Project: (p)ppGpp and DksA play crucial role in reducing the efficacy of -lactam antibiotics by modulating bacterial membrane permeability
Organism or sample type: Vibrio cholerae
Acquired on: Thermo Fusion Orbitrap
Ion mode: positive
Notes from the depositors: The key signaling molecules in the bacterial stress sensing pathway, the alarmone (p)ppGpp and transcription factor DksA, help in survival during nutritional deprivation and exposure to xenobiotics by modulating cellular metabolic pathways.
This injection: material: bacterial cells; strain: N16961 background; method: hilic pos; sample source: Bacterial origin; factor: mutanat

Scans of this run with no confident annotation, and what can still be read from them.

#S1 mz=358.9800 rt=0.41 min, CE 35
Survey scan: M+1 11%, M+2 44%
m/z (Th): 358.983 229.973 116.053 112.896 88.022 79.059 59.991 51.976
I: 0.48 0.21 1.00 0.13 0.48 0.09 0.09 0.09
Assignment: Probably not a sample metabolite as such: aluminium adduct ion, AlC15H8O7S+.

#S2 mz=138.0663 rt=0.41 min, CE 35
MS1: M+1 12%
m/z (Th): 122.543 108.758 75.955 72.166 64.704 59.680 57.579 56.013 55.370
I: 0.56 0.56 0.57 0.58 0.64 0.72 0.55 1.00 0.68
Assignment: Composition C6H8N3O+; not identified further. A better scan would help confirm this. Some main peaks are unassigned, so the spectrum may be mixed.

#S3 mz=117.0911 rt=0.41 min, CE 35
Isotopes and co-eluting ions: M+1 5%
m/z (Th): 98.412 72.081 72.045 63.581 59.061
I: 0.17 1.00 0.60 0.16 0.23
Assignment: Best ion formula, uncertain: C6H13O2+. May be an in-source fragment. Some main peaks are unassigned, so the spectrum may be mixed.

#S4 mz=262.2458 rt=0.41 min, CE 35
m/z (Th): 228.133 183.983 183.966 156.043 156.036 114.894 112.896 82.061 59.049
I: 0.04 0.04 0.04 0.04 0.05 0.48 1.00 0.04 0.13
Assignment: Composition C15H33O3+; not identified further. What was isolated is the M+1 isotope of that ion. The spectrum may be mixed.

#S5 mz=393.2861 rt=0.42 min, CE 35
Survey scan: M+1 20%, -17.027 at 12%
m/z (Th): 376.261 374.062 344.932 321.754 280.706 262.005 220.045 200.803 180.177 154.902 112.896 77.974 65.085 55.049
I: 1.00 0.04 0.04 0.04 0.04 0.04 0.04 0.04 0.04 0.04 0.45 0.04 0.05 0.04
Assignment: Composition C21H37N4O3+; not identified further. A better scan would help confirm this.
Peak formulas, by exact mass: 376.261 C21H34N3O3+ (NH3 lost)

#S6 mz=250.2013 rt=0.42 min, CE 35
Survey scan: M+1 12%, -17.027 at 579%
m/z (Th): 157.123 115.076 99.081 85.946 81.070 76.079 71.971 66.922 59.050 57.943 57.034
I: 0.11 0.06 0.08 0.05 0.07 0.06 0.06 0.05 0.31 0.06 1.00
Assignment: Best ion formula, uncertain: C12H28NO4+.
Structure candidates for C12H24O4 [M+NH4]+, most likely first: C=CCOCC(C)OCC(C)OCC(C)O (31%) | 2-[2-(2-prop-2-enoxypropoxy)propoxy]propan-1-ol, C=CCOC(C)COC(C)COC(C)CO (5%) | none of these (64%)
Peak formulas, by exact mass: 157.123 C9H17O2+ (C3H11NO2 lost) | 115.076 C6H11O2+ (C6H17NO2 lost) | 99.081 C6H11O+ (C6H17NO3 lost) | 81.070 C6H9+ (C6H19NO4 lost) | 59.050 C3H7O+ (C9H21NO3 lost) | 57.034 C3H5O+ (C9H23NO3 lost)

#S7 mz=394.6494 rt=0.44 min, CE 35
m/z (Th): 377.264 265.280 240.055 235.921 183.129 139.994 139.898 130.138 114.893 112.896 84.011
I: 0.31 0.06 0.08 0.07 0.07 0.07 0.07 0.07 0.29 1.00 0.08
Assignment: Likely inorganic or metal-containing ion. A better scan would help confirm this.

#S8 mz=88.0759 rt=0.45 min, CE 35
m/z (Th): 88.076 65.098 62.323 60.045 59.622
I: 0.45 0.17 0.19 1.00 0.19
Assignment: Ion C4H10NO+, likely [M+H]+ of C4H9NO; structure open.
Structure candidates for C4H9NO [M+H]+, most likely first: N-ethylacetamide, CCNC(C)=O (15%) | Butyramide, CCCC(N)=O (9%) | 1-ethoxyethenamine, C=C(N)OCC (5%) | none of these (71%)
Peak formulas, by exact mass: 88.076 C4H10NO+ (precursor) | 60.045 C2H6NO+ (C2H4 lost)
